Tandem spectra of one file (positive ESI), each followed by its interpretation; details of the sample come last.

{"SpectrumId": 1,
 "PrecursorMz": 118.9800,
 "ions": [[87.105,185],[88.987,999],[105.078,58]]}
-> Likely inorganic or metal-containing ion. A better scan would help confirm this. tR 12.9 min.

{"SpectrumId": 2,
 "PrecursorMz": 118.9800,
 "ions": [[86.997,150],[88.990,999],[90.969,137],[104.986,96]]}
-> Likely inorganic or metal-containing ion. A better scan would help confirm this. tR 13.0 min.

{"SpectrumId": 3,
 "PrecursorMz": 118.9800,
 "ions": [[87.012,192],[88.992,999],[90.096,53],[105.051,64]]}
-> Likely inorganic or metal-containing ion. A better scan would help confirm this. tR 13.0 min.

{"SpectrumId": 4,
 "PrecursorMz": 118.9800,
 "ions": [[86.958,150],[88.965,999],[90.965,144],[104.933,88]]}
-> Likely inorganic or metal-containing ion. A better scan would help confirm this. tR 12.7 min.

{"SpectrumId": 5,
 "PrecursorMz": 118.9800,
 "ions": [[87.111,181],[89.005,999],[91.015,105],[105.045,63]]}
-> Likely inorganic or metal-containing ion. A better scan would help confirm this. tR 13.0 min.

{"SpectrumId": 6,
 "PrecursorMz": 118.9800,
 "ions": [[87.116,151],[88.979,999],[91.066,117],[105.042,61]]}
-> Likely inorganic or metal-containing ion. A better scan would help confirm this. tR 12.7 min.

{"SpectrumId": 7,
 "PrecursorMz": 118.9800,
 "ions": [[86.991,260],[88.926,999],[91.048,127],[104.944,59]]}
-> Likely inorganic or metal-containing ion. A better scan would help confirm this. tR 12.8 min.

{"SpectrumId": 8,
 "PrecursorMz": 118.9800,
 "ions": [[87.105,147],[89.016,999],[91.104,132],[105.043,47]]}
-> Likely inorganic or metal-containing ion. A better scan would help confirm this. tR 13.1 min.

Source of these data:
Organism or sample type: Homo sapiens
Acquired on: LTQ Orbitrap Velos (Thermo Scientific)
Study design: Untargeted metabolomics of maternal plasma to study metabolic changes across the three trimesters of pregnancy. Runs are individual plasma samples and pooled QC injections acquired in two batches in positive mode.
Material: maternal plasma
Data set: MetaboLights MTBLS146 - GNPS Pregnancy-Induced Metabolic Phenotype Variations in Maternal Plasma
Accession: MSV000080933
